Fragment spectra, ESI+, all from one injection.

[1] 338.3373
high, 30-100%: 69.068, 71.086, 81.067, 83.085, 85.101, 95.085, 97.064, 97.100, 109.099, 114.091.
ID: Best ion formula, uncertain: C22H44NO+. Confidence 0.80. tR 1426 s.
Annotated peaks: m/z 114.091 C6H12NO+; m/z 97.100 C7H13+; m/z 97.064 C6H9O+; m/z 95.085 C7H11+; m/z 85.101 C6H13+; m/z 83.085 C6H11+; m/z 71.086 C5H11+; m/z 69.068 C5H9+

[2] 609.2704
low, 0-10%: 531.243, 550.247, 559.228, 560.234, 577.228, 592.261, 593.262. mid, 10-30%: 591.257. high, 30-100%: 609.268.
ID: Best ion formula, uncertain: C32H42NaO10+. This scan alone may not settle the call. Confidence 0.55. tR 1242 s.
Annotated peaks: m/z 609.268 C32H42NaO10+ precursor; m/z 591.257 C32H40NaO9+ (H2O lost); m/z 531.243 C32H35O7+ (H7NaO3 lost)

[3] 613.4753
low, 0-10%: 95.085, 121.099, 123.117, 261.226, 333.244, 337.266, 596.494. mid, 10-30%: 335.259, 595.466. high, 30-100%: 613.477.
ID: Best ion formula, uncertain: C39H65O5+. tR 1411 s.
Annotated peaks: m/z 613.477 C39H65O5+ precursor; m/z 595.466 C39H63O4+ (H2O lost); m/z 335.259 C21H35O3+; m/z 333.244 C21H33O3+; m/z 123.117 C9H15+; m/z 121.099 C9H13+; m/z 95.085 C7H11+

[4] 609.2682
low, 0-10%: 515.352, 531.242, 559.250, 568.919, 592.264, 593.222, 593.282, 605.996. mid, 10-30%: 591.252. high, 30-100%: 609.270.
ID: Best ion formula, uncertain: C32H42NaO10+. This scan alone may not settle the call. Confidence 0.76. tR 1239 s.
Annotated peaks: m/z 609.270 C32H42NaO10+ precursor; m/z 591.252 C32H40NaO9+ (H2O lost); m/z 531.242 C32H35O7+ (H7NaO3 lost)

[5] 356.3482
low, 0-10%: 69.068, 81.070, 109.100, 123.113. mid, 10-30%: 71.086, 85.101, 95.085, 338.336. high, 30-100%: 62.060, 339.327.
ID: Tentatively Arachidoyl Ethanolamide, CCCCCCCCCCCCCCCCCCCC(=O)NCCO or a related isomer (C22H45NO2, [M+H]+). This scan alone may not settle the call. Confidence 0.62. tR 1373 s.
Annotated peaks: m/z 339.327 C22H43O2+ (NH3 lost); m/z 109.100 C8H13+; m/z 95.085 C7H11+; m/z 85.101 C6H13+; m/z 81.070 C6H9+; m/z 71.086 C5H11+; m/z 69.068 C5H9+; m/z 62.060 C2H8NO+
Ranked candidates for C22H45NO2 [M+H]+: Arachidoyl Ethanolamide, CCCCCCCCCCCCCCCCCCCC(=O)NCCO 0.62; N-(2-hydroxyethyl)-3,7,11,15-tetramethylhexadecanamide, CC(C)CCCC(C)CCCC(C)CCCC(C)CC(=O)NCCO 0.05; not listed 0.33

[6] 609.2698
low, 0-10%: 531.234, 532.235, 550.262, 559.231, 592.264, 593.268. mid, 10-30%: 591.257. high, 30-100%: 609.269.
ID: Best ion formula, uncertain: C32H42NaO10+. This scan alone may not settle the call. Confidence 0.58. tR 1243 s.
Annotated peaks: m/z 609.269 C32H42NaO10+ precursor; m/z 591.257 C32H40NaO9+ (H2O lost)

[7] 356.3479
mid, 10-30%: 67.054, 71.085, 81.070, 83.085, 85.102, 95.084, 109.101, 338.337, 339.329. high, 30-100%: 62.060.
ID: Tentatively Arachidoyl Ethanolamide, CCCCCCCCCCCCCCCCCCCC(=O)NCCO or a related isomer (C22H45NO2, [M+H]+). This scan alone may not settle the call. Confidence 0.61. tR 1369 s.
Annotated peaks: m/z 339.329 C22H43O2+ (NH3 lost); m/z 109.101 C8H13+; m/z 95.084 C7H11+; m/z 85.102 C6H13+; m/z 83.085 C6H11+; m/z 81.070 C6H9+; m/z 71.085 C5H11+; m/z 67.054 C5H7+; m/z 62.060 C2H8NO+
Ranked candidates for C22H45NO2 [M+H]+: Arachidoyl Ethanolamide, CCCCCCCCCCCCCCCCCCCC(=O)NCCO 0.61; N-(2-hydroxyethyl)-3,7,11,15-tetramethylhexadecanamide, CC(C)CCCC(C)CCCC(C)CCCC(C)CC(=O)NCCO 0.05; not listed 0.34

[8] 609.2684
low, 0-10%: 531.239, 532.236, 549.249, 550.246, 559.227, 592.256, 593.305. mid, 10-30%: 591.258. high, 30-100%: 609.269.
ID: Best ion formula, uncertain: C32H42NaO10+. This scan alone may not settle the call. Confidence 0.70. tR 1240 s.
Annotated peaks: m/z 609.269 C32H42NaO10+ precursor; m/z 591.258 C32H40NaO9+ (H2O lost)

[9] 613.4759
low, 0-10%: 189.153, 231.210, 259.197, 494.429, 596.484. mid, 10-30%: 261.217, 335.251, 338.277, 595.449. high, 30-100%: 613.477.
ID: Best ion formula, uncertain: C39H65O5+. This scan alone may not settle the call. tR 1411 s.

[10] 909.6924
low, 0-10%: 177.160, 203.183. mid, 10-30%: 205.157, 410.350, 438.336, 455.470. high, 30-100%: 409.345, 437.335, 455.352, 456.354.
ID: The ion is C60H93O6+. This scan alone may not settle the call. Confidence 0.91. tR 1254 s.
Annotated peaks: m/z 455.352 C30H47O3+; m/z 409.345 C29H45O+; m/z 205.157 C14H21O+

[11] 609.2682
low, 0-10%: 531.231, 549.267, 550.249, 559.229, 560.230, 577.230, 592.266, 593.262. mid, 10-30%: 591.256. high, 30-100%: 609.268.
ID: Best ion formula, uncertain: C32H42NaO10+. This scan alone may not settle the call. Confidence 0.73. tR 1239 s.
Annotated peaks: m/z 609.268 C32H42NaO10+ precursor; m/z 591.256 C32H40NaO9+ (H2O lost); m/z 531.231 C30H36NaO7+ (C2H6O3 lost)

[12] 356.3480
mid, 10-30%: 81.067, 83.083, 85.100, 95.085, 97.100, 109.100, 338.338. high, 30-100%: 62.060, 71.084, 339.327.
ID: Tentatively Arachidoyl Ethanolamide, CCCCCCCCCCCCCCCCCCCC(=O)NCCO or a related isomer (C22H45NO2, [M+H]+). This scan alone may not settle the call. Confidence 0.62. tR 1370 s.
Annotated peaks: m/z 339.327 C22H43O2+ (NH3 lost); m/z 338.338 C22H44NO+ (H2O lost); m/z 109.100 C8H13+; m/z 97.100 C7H13+; m/z 95.085 C7H11+; m/z 85.100 C6H13+; m/z 71.084 C5H11+; m/z 62.060 C2H8NO+
Ranked candidates for C22H45NO2 [M+H]+: Arachidoyl Ethanolamide, CCCCCCCCCCCCCCCCCCCC(=O)NCCO 0.62; N-(2-hydroxyethyl)-3,7,11,15-tetramethylhexadecanamide, CC(C)CCCC(C)CCCC(C)CCCC(C)CC(=O)NCCO 0.05; not listed 0.33

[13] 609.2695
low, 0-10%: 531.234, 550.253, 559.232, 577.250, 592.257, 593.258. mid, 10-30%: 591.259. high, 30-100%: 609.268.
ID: Best ion formula, uncertain: C32H42NaO10+. This scan alone may not settle the call. Confidence 0.70. tR 1240 s.
Annotated peaks: m/z 609.268 C32H42NaO10+ precursor; m/z 591.259 C32H40NaO9+ (H2O lost)

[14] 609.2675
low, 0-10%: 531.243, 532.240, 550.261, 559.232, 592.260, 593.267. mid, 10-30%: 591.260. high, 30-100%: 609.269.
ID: Best ion formula, uncertain: C32H42NaO10+. This scan alone may not settle the call. Confidence 0.74. tR 1241 s.
Annotated peaks: m/z 609.269 C32H42NaO10+ precursor; m/z 591.260 C32H40NaO9+ (H2O lost); m/z 531.243 C32H35O7+ (H7NaO3 lost)

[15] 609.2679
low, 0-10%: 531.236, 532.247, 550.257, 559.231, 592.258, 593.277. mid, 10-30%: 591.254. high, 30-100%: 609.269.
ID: Best ion formula, uncertain: C32H42NaO10+. This scan alone may not settle the call. Confidence 0.72. tR 1241 s.
Annotated peaks: m/z 609.269 C32H42NaO10+ precursor; m/z 591.254 C32H40NaO9+ (H2O lost)

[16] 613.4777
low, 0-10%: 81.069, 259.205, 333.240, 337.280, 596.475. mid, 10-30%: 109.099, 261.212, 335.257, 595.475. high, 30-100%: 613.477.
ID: Best ion formula, uncertain: C39H65O5+. tR 1409 s.

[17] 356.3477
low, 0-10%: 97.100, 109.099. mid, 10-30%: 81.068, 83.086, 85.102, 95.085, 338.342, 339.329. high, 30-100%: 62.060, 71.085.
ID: Tentatively Arachidoyl Ethanolamide, CCCCCCCCCCCCCCCCCCCC(=O)NCCO or a related isomer (C22H45NO2, [M+H]+). This scan alone may not settle the call. Confidence 0.64. tR 1370 s.
Annotated peaks: m/z 339.329 C22H43O2+ (NH3 lost); m/z 338.342 C22H44NO+ (H2O lost); m/z 97.100 C7H13+; m/z 95.085 C7H11+; m/z 85.102 C6H13+; m/z 83.086 C6H11+; m/z 81.068 C6H9+; m/z 71.085 C5H11+; m/z 62.060 C2H8NO+
Ranked candidates for C22H45NO2 [M+H]+: Arachidoyl Ethanolamide, CCCCCCCCCCCCCCCCCCCC(=O)NCCO 0.64; N-(2-hydroxyethyl)-3,7,11,15-tetramethylhexadecanamide, CC(C)CCCC(C)CCCC(C)CCCC(C)CC(=O)NCCO 0.05; not listed 0.31

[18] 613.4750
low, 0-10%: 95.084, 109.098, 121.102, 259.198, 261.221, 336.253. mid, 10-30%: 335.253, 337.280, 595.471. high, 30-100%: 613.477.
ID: The ion is C39H65O5+. This scan alone may not settle the call. tR 1410 s.

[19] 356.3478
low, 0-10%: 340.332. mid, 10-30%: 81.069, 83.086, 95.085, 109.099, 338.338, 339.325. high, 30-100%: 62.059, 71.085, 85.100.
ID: Tentatively Arachidoyl Ethanolamide, CCCCCCCCCCCCCCCCCCCC(=O)NCCO or a related isomer (C22H45NO2, [M+H]+). This scan alone may not settle the call. Confidence 0.61. tR 1371 s.
Annotated peaks: m/z 339.325 C22H43O2+ (NH3 lost); m/z 338.338 C22H44NO+ (H2O lost); m/z 95.085 C7H11+; m/z 85.100 C6H13+; m/z 83.086 C6H11+; m/z 81.069 C6H9+; m/z 71.085 C5H11+; m/z 62.059 C2H8NO+
Ranked candidates for C22H45NO2 [M+H]+: Arachidoyl Ethanolamide, CCCCCCCCCCCCCCCCCCCC(=O)NCCO 0.61; N-(2-hydroxyethyl)-3,7,11,15-tetramethylhexadecanamide, CC(C)CCCC(C)CCCC(C)CCCC(C)CC(=O)NCCO 0.05; not listed 0.34

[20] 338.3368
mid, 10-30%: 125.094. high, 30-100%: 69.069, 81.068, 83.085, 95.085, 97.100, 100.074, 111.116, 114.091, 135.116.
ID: Best ion formula, uncertain: C22H44NO+. Confidence 0.80. tR 1425 s.
Annotated peaks: m/z 135.116 C10H15+; m/z 125.094 C8H13O+; m/z 114.091 C6H12NO+; m/z 111.116 C8H15+; m/z 100.074 C5H10NO+; m/z 97.100 C7H13+; m/z 95.085 C7H11+; m/z 83.085 C6H11+; m/z 81.068 C6H9+; m/z 69.069 C5H9+

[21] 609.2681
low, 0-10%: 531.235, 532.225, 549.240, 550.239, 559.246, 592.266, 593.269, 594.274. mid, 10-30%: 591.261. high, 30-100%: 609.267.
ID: Best ion formula, uncertain: C32H42NaO10+. This scan alone may not settle the call. Confidence 0.75. tR 1239 s.
Annotated peaks: m/z 609.267 C32H42NaO10+ precursor; m/z 591.261 C32H40NaO9+ (H2O lost); m/z 559.246 C28H40NaO10+ (C4H2 lost); m/z 549.240 C30H38NaO8+ (C2H4O2 lost)

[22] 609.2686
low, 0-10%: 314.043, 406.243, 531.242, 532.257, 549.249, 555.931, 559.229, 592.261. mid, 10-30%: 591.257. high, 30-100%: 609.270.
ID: Best ion formula, uncertain: C32H42NaO10+. This scan alone may not settle the call. Confidence 0.75. tR 1238 s.
Annotated peaks: m/z 609.270 C32H42NaO10+ precursor; m/z 591.257 C32H40NaO9+ (H2O lost); m/z 531.242 C32H35O7+ (H7NaO3 lost)

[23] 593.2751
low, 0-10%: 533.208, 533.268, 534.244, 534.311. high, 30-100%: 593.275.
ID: Best ion formula, uncertain: C32H42NaO9+. This scan alone may not settle the call. tR 1296 s.

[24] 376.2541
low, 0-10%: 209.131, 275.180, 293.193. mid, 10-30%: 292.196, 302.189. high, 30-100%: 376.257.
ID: Tentatively CC(C)(C)C(=O)Nc1cc(NC(=O)C(C)(C)C)cc(NC(=O)C(C)(C)C)c1 (C21H33N3O3, [M+H]+). This scan alone may not settle the call. Confidence 0.57. tR 1431 s.
Annotated peaks: m/z 376.257 C21H34N3O3+ precursor; m/z 302.189 C17H24N3O2+ (C4H10O lost)
Ranked candidates for C21H33N3O3 [M+H]+: CC(C)(C)C(=O)Nc1cc(NC(=O)C(C)(C)C)cc(NC(=O)C(C)(C)C)c1 0.57; not listed 0.43

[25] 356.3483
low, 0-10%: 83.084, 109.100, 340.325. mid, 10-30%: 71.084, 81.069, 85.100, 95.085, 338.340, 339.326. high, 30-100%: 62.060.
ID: Tentatively Arachidoyl Ethanolamide, CCCCCCCCCCCCCCCCCCCC(=O)NCCO or a related isomer (C22H45NO2, [M+H]+). This scan alone may not settle the call. Confidence 0.61. tR 1369 s.
Annotated peaks: m/z 339.326 C22H43O2+ (NH3 lost); m/z 338.340 C22H44NO+ (H2O lost); m/z 109.100 C8H13+; m/z 95.085 C7H11+; m/z 85.100 C6H13+; m/z 83.084 C6H11+; m/z 81.069 C6H9+; m/z 71.084 C5H11+; m/z 62.060 C2H8NO+
Ranked candidates for C22H45NO2 [M+H]+: Arachidoyl Ethanolamide, CCCCCCCCCCCCCCCCCCCC(=O)NCCO 0.61; N-(2-hydroxyethyl)-3,7,11,15-tetramethylhexadecanamide, CC(C)CCCC(C)CCCC(C)CCCC(C)CC(=O)NCCO 0.05; not listed 0.34

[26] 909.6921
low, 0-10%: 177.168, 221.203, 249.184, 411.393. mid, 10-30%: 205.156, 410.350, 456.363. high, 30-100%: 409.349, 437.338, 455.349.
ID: The ion is C60H93O6+. This scan alone may not settle the call. Confidence 0.90. tR 1253 s.
Annotated peaks: m/z 455.349 C30H47O3+; m/z 437.338 C30H45O2+; m/z 411.393 C30H51+; m/z 409.349 C29H45O+; m/z 249.184 C16H25O2+

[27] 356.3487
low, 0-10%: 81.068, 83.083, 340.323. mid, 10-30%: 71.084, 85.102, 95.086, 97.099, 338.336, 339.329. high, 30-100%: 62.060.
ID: Tentatively Arachidoyl Ethanolamide, CCCCCCCCCCCCCCCCCCCC(=O)NCCO or a related isomer (C22H45NO2, [M+H]+). This scan alone may not settle the call. Confidence 0.63. tR 1372 s.
Annotated peaks: m/z 340.323 C21H42NO2+ (CH4 lost); m/z 339.329 C22H43O2+ (NH3 lost); m/z 97.099 C7H13+; m/z 95.086 C7H11+; m/z 85.102 C6H13+; m/z 81.068 C6H9+; m/z 71.084 C5H11+; m/z 62.060 C2H8NO+
Ranked candidates for C22H45NO2 [M+H]+: Arachidoyl Ethanolamide, CCCCCCCCCCCCCCCCCCCC(=O)NCCO 0.63; N-(2-hydroxyethyl)-3,7,11,15-tetramethylhexadecanamide, CC(C)CCCC(C)CCCC(C)CCCC(C)CC(=O)NCCO 0.05; not listed 0.32

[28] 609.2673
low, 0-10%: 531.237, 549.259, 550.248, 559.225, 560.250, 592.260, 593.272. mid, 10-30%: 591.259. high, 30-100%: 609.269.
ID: Best ion formula, uncertain: C32H42NaO10+. This scan alone may not settle the call. Confidence 0.70. tR 1242 s.
Annotated peaks: m/z 609.269 C32H42NaO10+ precursor; m/z 591.259 C32H40NaO9+ (H2O lost)

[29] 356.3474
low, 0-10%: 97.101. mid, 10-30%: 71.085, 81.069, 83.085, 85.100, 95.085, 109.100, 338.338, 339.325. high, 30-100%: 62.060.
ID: Tentatively Arachidoyl Ethanolamide, CCCCCCCCCCCCCCCCCCCC(=O)NCCO or a related isomer (C22H45NO2, [M+H]+). This scan alone may not settle the call. Confidence 0.61. tR 1371 s.
Annotated peaks: m/z 339.325 C22H43O2+ (NH3 lost); m/z 338.338 C22H44NO+ (H2O lost); m/z 109.100 C8H13+; m/z 97.101 C7H13+; m/z 95.085 C7H11+; m/z 85.100 C6H13+; m/z 83.085 C6H11+; m/z 81.069 C6H9+; m/z 71.085 C5H11+; m/z 62.060 C2H8NO+
Ranked candidates for C22H45NO2 [M+H]+: Arachidoyl Ethanolamide, CCCCCCCCCCCCCCCCCCCC(=O)NCCO 0.61; N-(2-hydroxyethyl)-3,7,11,15-tetramethylhexadecanamide, CC(C)CCCC(C)CCCC(C)CCCC(C)CC(=O)NCCO 0.05; not listed 0.34

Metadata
MS platform: micrOTOF-Q II
Preparation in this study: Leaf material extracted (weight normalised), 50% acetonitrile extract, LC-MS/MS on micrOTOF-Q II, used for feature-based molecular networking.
Run type: pooled QC
Title: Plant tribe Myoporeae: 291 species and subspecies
